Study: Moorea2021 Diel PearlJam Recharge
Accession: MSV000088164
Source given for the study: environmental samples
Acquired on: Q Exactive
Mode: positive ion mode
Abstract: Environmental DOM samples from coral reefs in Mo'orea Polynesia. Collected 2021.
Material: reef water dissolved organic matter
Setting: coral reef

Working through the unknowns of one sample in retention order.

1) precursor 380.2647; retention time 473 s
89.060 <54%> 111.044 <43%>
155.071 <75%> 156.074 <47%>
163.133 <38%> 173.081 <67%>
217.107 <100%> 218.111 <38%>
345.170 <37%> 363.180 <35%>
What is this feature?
Low-mass fragments fit 173.081 C8H13O4+, 163.133 C8H19O3+, 155.071 C8H11O3+, 111.044 C6H7O2+, 89.060 C4H9O2+. Possible markers: 89.060 (polyethylene glycol unit). Candidate ion formulas, none certain: C18H38NO7+, score 0.11. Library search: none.

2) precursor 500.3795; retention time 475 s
99.080 <7%>[C6H11O+] 101.096 <5%>[C6H13O+]
115.075 <16%>[C6H11O2+] 117.091 <100%>[C6H13O2+]
175.133 <52%>[C9H19O3+] 214.123 <4%>[C14H16NO+]
233.175 <21%>[C12H25O4+] 309.066 <15%>
483.350 <5%> 497.844 <4%>
Which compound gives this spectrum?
[M+NH4]+ of C24H50O9, probably PPG (8), CC(O)COC(C)COC(C)COC(C)COC(C)COC(C)COC(C)COC(C)CO. Class: Organooxygen compounds. Estimated probability 0.75.
Candidates for C24H50O9 [M+NH4]+, with the chance of each: PPG (8), CC(O)COC(C)COC(C)COC(C)COC(C)COC(C)COC(C)COC(C)CO 0.75; OCCCOCCCOCCCOCCCOCCCOCCCOCCCOCCCO 0.05; CC(O)COC(C)COC(C)COC(C)COCC(C)OCC(C)OCC(C)OCC(C)O 0.04; none of these 0.16

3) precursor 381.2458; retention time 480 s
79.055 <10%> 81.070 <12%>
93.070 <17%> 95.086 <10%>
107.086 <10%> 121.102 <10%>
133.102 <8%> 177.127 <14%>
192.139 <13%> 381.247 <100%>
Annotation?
Low-mass fragments fit 133.102 C10H13+, 121.102 C9H13+, 107.086 C8H11+, 95.086 C7H11+, 93.070 C7H9+, 81.070 C6H9+, 79.055 C6H7+. No formula scored well. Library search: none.

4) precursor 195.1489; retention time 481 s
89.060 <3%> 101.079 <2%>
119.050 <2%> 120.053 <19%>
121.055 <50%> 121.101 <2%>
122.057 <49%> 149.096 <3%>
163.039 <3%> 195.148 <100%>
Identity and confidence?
Low-mass fragments fit 149.096 C10H13O+. No formula scored well. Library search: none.

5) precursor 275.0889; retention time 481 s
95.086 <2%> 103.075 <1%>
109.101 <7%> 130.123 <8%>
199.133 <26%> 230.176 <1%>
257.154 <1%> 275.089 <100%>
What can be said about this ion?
Composition C13H16NaO5+; not identified further. Another ion of the same compound would help confirm this.

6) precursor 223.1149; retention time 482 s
109.101 <29%>[C8H13+] 149.024 <14%>
151.058 <15%>[C9H11S+] 157.102 <9%>[C12H13+]
163.058 <100%>[C10H11S+] 172.125 <45%>[C13H16+•]
176.066 <14%>[C11H12S+•] 177.073 <71%>[C11H13S+]
205.105 <20%>[C13H17S+] 223.115 <75%>[precursor]
Identity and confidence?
Likely formula C13H18OS ([M+H]+, ion C13H19OS+). Class: Thiophenols. Estimated probability 0.89.

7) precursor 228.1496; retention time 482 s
81.070 <16%>[C6H9+] 95.086 <31%>[C7H11+]
100.112 <100%>[C6H14N+] 101.116 <94%>
109.101 <21%>[C8H13+] 151.112 <20%>
175.148 <15%> 184.113 <22%>[C13H14N+]
210.169 <63%> 228.150 <76%>[precursor]
Identity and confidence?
Tentative composition C14H18N3+. This scan alone may not settle the call. Estimated probability 0.75.

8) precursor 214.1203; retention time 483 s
81.070 <4%>[C6H9+] 95.086 <3%>[C7H11+]
100.112 <7%>[C6H14N+] 109.101 <4%>[C8H13+]
121.101 <6%>[C9H13+] 144.081 <14%>[C10H10N+]
161.133 <6%>[C12H17+] 169.170 <4%>
186.092 <3%> 214.121 <100%>[precursor]
Which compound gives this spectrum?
Tentative composition C12H17NNaO+. This scan alone may not settle the call. Estimated probability 0.79.
